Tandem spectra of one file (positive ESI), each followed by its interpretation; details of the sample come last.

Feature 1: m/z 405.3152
89.060; 7 / 95.086; 6 "C7H11+" / 109.101; 8 "C8H13+" / 121.065; 7 "C8H9O+" / 121.101; 10 "C9H13+" / 131.086; 7 "C10H11+" / 133.086; 7 / 133.101; 8 "C10H13+" / 145.101; 16 "C11H13+" / 147.117; 100 "C11H15+" / 159.117; 8 "C12H15+" / 161.132; 33 "C12H17+" / 173.133; 14 "C13H17+" / 175.148; 10 "C13H19+" / 187.148; 17 "C14H19+" / 199.148; 8 "C15H19+" / 211.148; 6 "C16H19+" / 217.159; 17 "C15H21O+" / 227.179; 11 "C17H23+" / 229.159; 9 "C16H21O+" / 231.174; 9 "C16H23O+" / 243.174; 6 "C17H23O+" / 245.190; 29 "C17H25O+" / 255.174; 22 "C18H23O+" / 267.174; 17 "C19H23O+" / 267.211; 9 "C20H27+" / 269.190; 6 "C19H25O+" / 271.205; 27 "C19H27O+" / 281.190; 14 "C20H25O+" / 281.226; 7 "C21H29+" / 295.169; 10 / 299.200; 11 / 309.185; 7 / 343.227; 31 / 387.304; 9 "C29H39+ loss of H2O" / 405.315; 96 "C29H41O+ precursor"
What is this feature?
Ion formula probably C29H41O+. tR 45.0 min.

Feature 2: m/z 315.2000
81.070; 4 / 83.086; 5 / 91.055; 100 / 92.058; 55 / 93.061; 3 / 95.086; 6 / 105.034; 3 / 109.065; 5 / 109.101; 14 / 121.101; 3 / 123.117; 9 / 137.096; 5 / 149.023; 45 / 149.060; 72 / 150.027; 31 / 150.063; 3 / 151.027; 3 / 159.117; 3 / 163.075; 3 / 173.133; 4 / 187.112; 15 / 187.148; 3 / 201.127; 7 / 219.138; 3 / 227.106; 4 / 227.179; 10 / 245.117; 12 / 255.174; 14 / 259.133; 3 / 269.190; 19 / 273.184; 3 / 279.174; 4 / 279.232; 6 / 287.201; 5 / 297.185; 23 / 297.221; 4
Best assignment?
Low-mass fragments fit 123.117 C9H15+, 109.101 C8H13+, 109.065 C7H9O+, 95.086 C7H11+, 91.055 C7H7+, 83.086 C6H11+. Possible markers: 91.055 (benzyl or tropylium). Formula: undetermined. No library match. tR 45.1 min.

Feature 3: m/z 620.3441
72.081; 37 "C4H10N+" / 117.103; 11 "C5H13N2O+" / 136.076; 15 "C8H10NO+" / 146.060; 6 "C9H8NO+" / 163.087; 4 "C9H11N2O+" / 171.149; 8 "C9H19N2O+" / 174.055; 12 "C10H8NO2+" / 199.144; 18 "C10H19N2O2+" / 214.123; 10 "C14H16NO+" / 235.144; 47 "C13H19N2O2+" / 242.117; 11 "C15H16NO2+" / 259.144; 8 "C15H19N2O2+" / 261.087; 3 / 263.139; 100 "C14H19N2O3+" / 264.142; 3 / 277.216; 4 "C18H29O2+" / 290.150; 31 "C15H20N3O3+" / 291.113; 3 / 303.232; 4 / 317.186; 7 "C18H25N2O3+" / 321.242; 10 / 332.160; 24 "C17H22N3O4+" / 337.118; 4 "C19H17N2O4+" / 354.145; 10 "C19H20N3O4+" / 358.213; 8 "C20H28N3O3+" / 360.155; 13 "C18H22N3O5+" / 362.207; 20 "C19H28N3O4+" / 379.234; 6 "C19H31N4O4+" / 389.218; 5 "C20H29N4O4+" / 405.181; 3 / 422.208; 3 / 431.229; 8 "C22H31N4O5+" / 436.186; 4 / 453.213; 21 "C24H29N4O5+" / 521.277; 5 "C29H37N4O5+ loss of C5H9NO" / 552.281; 4 "C29H38N5O6+ loss of C5H8"
Annotation?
C34H46N5O6+; most likely C34H45N5O6 as [M+H]+. No structure assigned. A better scan would help confirm this. tR 45.4 min.

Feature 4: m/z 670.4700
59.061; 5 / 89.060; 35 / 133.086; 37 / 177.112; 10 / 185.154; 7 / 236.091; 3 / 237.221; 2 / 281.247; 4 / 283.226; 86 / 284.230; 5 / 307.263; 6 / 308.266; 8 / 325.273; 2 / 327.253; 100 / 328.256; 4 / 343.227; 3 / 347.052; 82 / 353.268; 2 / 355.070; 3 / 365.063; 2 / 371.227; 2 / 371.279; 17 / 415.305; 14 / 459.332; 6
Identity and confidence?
Ion formula probably C33H68NO12+. tR 45.6 min.

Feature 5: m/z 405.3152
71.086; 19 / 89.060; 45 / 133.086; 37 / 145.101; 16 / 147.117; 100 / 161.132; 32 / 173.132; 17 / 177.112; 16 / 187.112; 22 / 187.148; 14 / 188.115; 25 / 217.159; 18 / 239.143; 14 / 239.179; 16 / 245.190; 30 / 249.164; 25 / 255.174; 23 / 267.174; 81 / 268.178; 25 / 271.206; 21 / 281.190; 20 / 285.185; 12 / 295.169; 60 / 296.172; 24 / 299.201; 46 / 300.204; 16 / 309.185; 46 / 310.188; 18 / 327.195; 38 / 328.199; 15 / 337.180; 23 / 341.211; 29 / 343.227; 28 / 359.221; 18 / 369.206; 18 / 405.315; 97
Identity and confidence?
Ion formula probably C29H41O+. Another ion of the same compound would help confirm this. tR 45.6 min.

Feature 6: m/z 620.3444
72.081; 39 "C4H10N+" / 89.060; 10 / 117.102; 12 "C5H13N2O+" / 133.086; 8 / 136.076; 15 "C8H10NO+" / 146.060; 8 "C9H8NO+" / 163.087; 4 / 171.149; 9 "C9H19N2O+" / 174.055; 15 "C10H8NO2+" / 199.144; 20 "C10H19N2O2+" / 214.122; 8 "C14H16NO+" / 235.144; 51 "C13H19N2O2+" / 241.195; 4 "C18H25+" / 242.118; 11 "C15H16NO2+" / 259.144; 7 "C15H19N2O2+" / 259.206; 8 "C18H27O+" / 263.139; 100 "C14H19N2O3+" / 277.216; 7 "C18H29O2+" / 290.150; 34 "C15H20N3O3+" / 303.232; 11 / 317.186; 7 / 321.242; 26 / 332.160; 23 "C17H22N3O4+" / 337.119; 4 "C19H17N2O4+" / 347.258; 9 / 354.145; 11 "C19H20N3O4+" / 358.212; 7 "C20H28N3O3+" / 360.155; 11 "C18H22N3O5+" / 362.207; 18 "C19H28N3O4+" / 365.268; 7 / 379.234; 6 "C19H31N4O4+" / 389.218; 6 "C20H29N4O4+" / 431.229; 8 "C22H31N4O5+" / 453.213; 21 "C24H29N4O5+" / 521.275; 5 / 552.281; 5 "C29H38N5O6+ loss of C5H8"
Identity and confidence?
C34H46N5O6+; most likely C34H45N5O6 as [M+H]+. No structure assigned. Likely class: Carboxylic acids and derivatives. tR 45.9 min.
Possible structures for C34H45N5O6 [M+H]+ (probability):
- C=CC(C)(C)Nc1ccccc1C(=O)CC1NC(=O)C(C(C)C)NC(=O)C(C(C)C)NC(=O)C(Cc2ccc(O)cc2)NC1=O (in silico) (12%)
- not listed (88%)

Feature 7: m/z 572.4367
57.071; 6 "C4H9+" / 59.050; 2 / 71.086; 17 "C5H11+" / 73.065; 5 "C4H9O+" / 83.086; 3 / 85.102; 23 "C6H13+" / 87.045; 5 "C4H7O2+" / 89.060; 100 "C4H9O2+" / 99.117; 3 / 101.060; 2 / 107.071; 2 / 117.091; 9 "C6H13O2+" / 131.070; 3 / 133.086; 77 "C6H13O3+" / 141.164; 5 "C10H21+" / 177.112; 25 "C8H17O4+" / 185.190; 5 "C12H25O+" / 221.138; 4 "C10H21O5+" / 229.216; 9 "C14H29O2+" / 273.242; 5 / 313.273; 7 "C19H37O3+" / 317.211; 15 / 415.253; 3
What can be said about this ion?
Tentatively CCCCCCCCCCOCCOCCOCCOCCOCCOCCOCCOCCOCCO or a related isomer (C28H58O10, [M+NH4]+). tR 46.0 min.
Possible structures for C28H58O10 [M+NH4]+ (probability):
- CCCCCCCCCCOCCOCCOCCOCCOCCOCCOCCOCCOCCO (53%)
- CC(C)CCCCCCCOCCOCCOCCOCCOCCOCCOCCOCCOCCO (4%)
- not listed (43%)

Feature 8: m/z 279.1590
57.071; 11 "C4H9+" / 149.023; 100 "C8H5O3+" / 157.050; 3 / 158.053; 4 / 167.034; 3
What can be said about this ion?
C16H23O4+; most likely C16H22O4 as [M+H]+. No structure assigned. tR 46.3 min.
Possible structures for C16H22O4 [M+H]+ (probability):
- Dibutyl phthalate, CCCCOC(=O)c1ccccc1C(=O)OCCCC (30%)
- Diisobutyl phthalate, CC(C)COC(=O)c1ccccc1C(=O)OCC(C)C (11%)
- not listed (59%)

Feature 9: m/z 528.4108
57.071; 7 "C4H9+" / 59.050; 4 / 71.086; 15 "C5H11+" / 73.065; 4 "C4H9O+" / 83.086; 2 / 85.102; 24 "C6H13+" / 87.045; 5 "C4H7O2+" / 89.060; 100 "C4H9O2+" / 99.117; 4 / 103.076; 3 / 107.071; 2 / 117.091; 7 "C6H13O2+" / 131.070; 3 / 133.086; 77 "C6H13O3+" / 141.164; 6 "C10H21+" / 147.102; 2 / 161.117; 2 / 177.112; 26 "C8H17O4+" / 185.190; 5 "C12H25O+" / 221.138; 4 "C10H21O5+" / 229.216; 9 "C14H29O2+" / 239.149; 2 / 273.242; 5 "C16H33O3+" / 283.175; 2 / 317.211; 6 / 371.227; 6 "C16H35O9+" / 511.385; 4 "C26H55O9+ loss of NH3"
Best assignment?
[M+NH4]+ of C26H54O9; probably CCCCCCCCCCOCCOCCOCCOCCOCCOCCOCCOCCO or a near isomer. tR 46.7 min.
Possible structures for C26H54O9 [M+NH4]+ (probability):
- CCCCCCCCCCOCCOCCOCCOCCOCCOCCOCCOCCO (71%)
- not listed (29%)

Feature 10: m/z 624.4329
72.081; 74 "C4H10N+" / 86.097; 44 "C5H12N+" / 161.092; 17 "C6H13N2O3+" / 185.128; 22 "C9H17N2O2+" / 185.165; 7 "C10H21N2O+" / 213.160; 15 "C11H21N2O2+" / 229.154; 6 / 252.196; 15 "C15H26NO2+" / 269.222; 5 "C15H29N2O2+" / 270.206; 10 "C15H28NO3+" / 274.176; 10 "C12H24N3O4+" / 284.197; 7 "C14H26N3O3+" / 307.263; 6 / 323.269; 16 "C19H35N2O2+" / 341.243; 5 / 351.264; 100 / 358.270; 6 "C18H36N3O4+" / 365.280; 7 / 369.275; 52 / 412.280; 9 "C21H38N3O5+" / 412.317; 10 "C22H42N3O4+" / 422.301; 7 / 436.354; 5 "C25H46N3O3+" / 440.312; 11 "C23H42N3O5+" / 454.328; 5 "C24H44N3O5+" / 464.348; 30 "C26H46N3O4+" / 466.327; 6 "C25H44N3O5+" / 480.343; 7 "C26H46N3O5+" / 482.359; 30 "C26H48N3O5+" / 483.354; 10 "C25H47N4O5+" / 511.350; 8 "C26H47N4O6+" / 525.402; 5 "C28H53N4O5+ loss of C4H5NO2" / 535.384; 6 / 553.396; 12 "C29H53N4O6+ loss of C3H5NO" / 579.411; 9 "C31H55N4O6+ loss of CH3NO" / 596.438; 7 "C31H58N5O6+ loss of CO"
Annotation?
Tentatively emericellamide F, CCCCCCCCC(C)C1CC(=O)NCC(=O)NC(C(C)C)C(=O)NC(CC(C)C)C(=O)NC(C)C(=O)NC(C)C(=O)O1 or a related isomer (C32H57N5O7, [M+H]+). tR 46.8 min.
Possible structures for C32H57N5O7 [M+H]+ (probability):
- emericellamide F, CCCCCCCCC(C)C1CC(=O)NCC(=O)NC(C(C)C)C(=O)NC(CC(C)C)C(=O)NC(C)C(=O)NC(C)C(=O)O1 (24%)
- emericellamide E, CCCCCCCCCC1OC(=O)C(C)NC(=O)C(C)NC(=O)C(CC(C)C)NC(=O)C(C(C)C)NC(=O)CNC(=O)C1C (11%)
- not listed (65%)

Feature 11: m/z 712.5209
69.071; 2 / 81.070; 5 "C6H9+" / 87.045; 6 "C4H7O2+" / 89.060; 30 "C4H9O2+" / 95.086; 6 "C7H11+" / 109.102; 5 "C8H13+" / 123.117; 5 "C9H15+" / 131.070; 2 / 133.086; 31 "C6H13O3+" / 137.133; 4 / 177.112; 10 "C8H17O4+" / 245.226; 7 "C18H29+" / 263.237; 2 / 289.252; 4 / 297.242; 3 / 305.248; 4 / 306.251; 5 / 307.263; 100 "C20H35O2+" / 308.266; 6 / 310.310; 3 / 323.258; 6 / 324.261; 6 / 325.273; 2 / 333.279; 3 / 351.289; 4 / 694.669; 2
Annotation?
C36H74NO12+; most likely C36H70O12 as [M+NH4]+. No structure assigned. tR 46.9 min.
Possible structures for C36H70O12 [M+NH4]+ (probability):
- CCCCCCC(O)CC=CCCCCCCCC(=O)OCCOCCOCCOCCOCCOCCOCCOCCOCCO (in silico) (10%)
- not listed (90%)

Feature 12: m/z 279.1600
57.071; 10 "C4H9+" / 67.055; 6 "C5H7+" / 81.070; 11 "C6H9+" / 95.086; 11 "C7H11+" / 109.101; 5 "C8H13+" / 123.117; 5 "C9H15+" / 137.132; 4 / 149.023; 100 "C8H5O3+" / 150.027; 2 / 157.050; 3 / 158.053; 4 / 167.034; 3 / 173.133; 2
Which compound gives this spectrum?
C16H23O4+; most likely C16H22O4 as [M+H]+. No structure assigned. Likely class: Benzene and substituted derivatives. tR 46.9 min.
Possible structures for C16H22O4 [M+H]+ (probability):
- Dibutyl phthalate, CCCCOC(=O)c1ccccc1C(=O)OCCCC (30%)
- Diisobutyl phthalate, CC(C)COC(=O)c1ccccc1C(=O)OCC(C)C (8%)
- not listed (62%)

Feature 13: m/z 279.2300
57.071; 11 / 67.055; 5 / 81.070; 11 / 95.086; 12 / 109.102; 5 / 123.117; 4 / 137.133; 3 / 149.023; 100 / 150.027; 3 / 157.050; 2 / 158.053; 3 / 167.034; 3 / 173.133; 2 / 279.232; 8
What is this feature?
Ion formula probably C18H31O2+. Some main peaks are unassigned, so the spectrum may be mixed. tR 47.0 min.

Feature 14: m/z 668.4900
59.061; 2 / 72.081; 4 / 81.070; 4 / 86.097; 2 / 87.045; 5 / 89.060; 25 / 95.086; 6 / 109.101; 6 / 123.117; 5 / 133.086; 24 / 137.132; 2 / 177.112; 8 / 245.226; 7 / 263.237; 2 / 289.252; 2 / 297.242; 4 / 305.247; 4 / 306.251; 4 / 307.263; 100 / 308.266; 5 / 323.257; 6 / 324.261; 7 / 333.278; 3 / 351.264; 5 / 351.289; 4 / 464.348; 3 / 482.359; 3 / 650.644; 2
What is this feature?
Low-mass fragments fit 133.086 C6H13O3+, 123.117 C9H15+, 109.101 C8H13+, 95.086 C7H11+, 89.060 C4H9O2+. Possible markers: 133.086 (polyethylene glycol unit), 89.060 (polyethylene glycol unit). Formula: undetermined. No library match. tR 47.1 min.

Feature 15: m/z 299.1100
57.071; 4 "C4H9+" / 67.055; 2 "C5H7+" / 69.071; 4 "C5H9+" / 71.086; 5 "C5H11+" / 81.070; 6 "C6H9+" / 83.086; 5 "C6H11+" / 85.102; 4 "C6H13+" / 95.086; 7 "C7H11+" / 97.102; 5 "C7H13+" / 99.081; 11 "C6H11O+" / 109.101; 6 "C8H13+" / 111.044; 2 "C6H7O2+" / 111.117; 3 "C8H15+" / 113.964; 3 / 123.117; 4 "C9H15+" / 125.133; 2 "C9H17+" / 129.055; 2 "C6H9O3+" / 131.974; 1 / 137.096; 3 "C9H13O+" / 137.132; 2 "C10H17+" / 147.080; 3 "C10H11O+" / 211.058; 5 "C8H12NaO5+ loss of C4H8O2" / 225.073; 2 "C9H14NaO5+ loss of C3H6O2" / 239.143; 3 / 239.179; 2 / 243.232; 3 / 245.227; 2 / 249.185; 4 / 253.195; 2 / 255.174; 1 / 257.153; 7 / 271.060; 3 / 271.079; 4 "C10H16NaO7+ loss of C2H4" / 281.154; 1 / 281.190; 4 / 299.110; 100 "C12H20NaO7+ precursor"
What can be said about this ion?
Ion formula probably C12H20NaO7+. A better scan would help confirm this. tR 47.4 min.
Possible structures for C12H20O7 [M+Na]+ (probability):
- Triethyl citrate, CCOC(=O)CC(O)(CC(=O)OCC)C(=O)OCC (14%)
- CC(C)OC(=O)CC(O)(CC(=O)O)C(=O)OC(C)C (5%)
- CC(C)OC(=O)CC(O)(CC(=O)OC(C)C)C(=O)O (3%)
- not listed (78%)

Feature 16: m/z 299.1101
57.071; 3 "C4H9+" / 67.055; 2 "C5H7+" / 69.071; 4 "C5H9+" / 71.086; 4 "C5H11+" / 81.070; 6 "C6H9+" / 83.086; 6 "C6H11+" / 85.102; 4 "C6H13+" / 95.086; 7 "C7H11+" / 97.102; 6 "C7H13+" / 99.081; 7 "C6H11O+" / 109.101; 5 "C8H13+" / 111.117; 4 "C8H15+" / 113.964; 3 / 123.117; 4 "C9H15+" / 133.101; 1 "C10H13+" / 137.096; 2 "C9H13O+" / 137.133; 2 "C10H17+" / 147.080; 2 "C10H11O+" / 147.117; 1 "C11H15+" / 149.132; 1 / 211.058; 5 "C8H12NaO5+ loss of C4H8O2" / 221.190; 1 / 225.073; 2 "C9H14NaO5+ loss of C3H6O2" / 239.143; 1 / 243.232; 3 / 245.226; 2 / 249.185; 7 / 253.195; 2 / 257.154; 2 / 263.237; 1 / 267.195; 2 / 271.060; 3 / 271.079; 3 "C10H16NaO7+ loss of C2H4" / 280.235; 2 / 281.190; 4 / 299.110; 100 "C12H20NaO7+ precursor"
Annotation?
Ion formula probably C12H20NaO7+. Another ion of the same compound would help confirm this. tR 48.0 min.

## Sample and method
Organism or sample type: Aspergillus nidulans
Mass spectrometer: Q Exactive
Preparation in this study: Organic solvent extracts of fungal cultures analysed by LC-MS/MS on a Q Exactive.
Strain: FGSC A4
Genotype: wild type
Extract: organic solvent extract
Project: Effect of HDAC inhibition on metabolome of Aspergillus nidulans and discovery of many aspercryptins
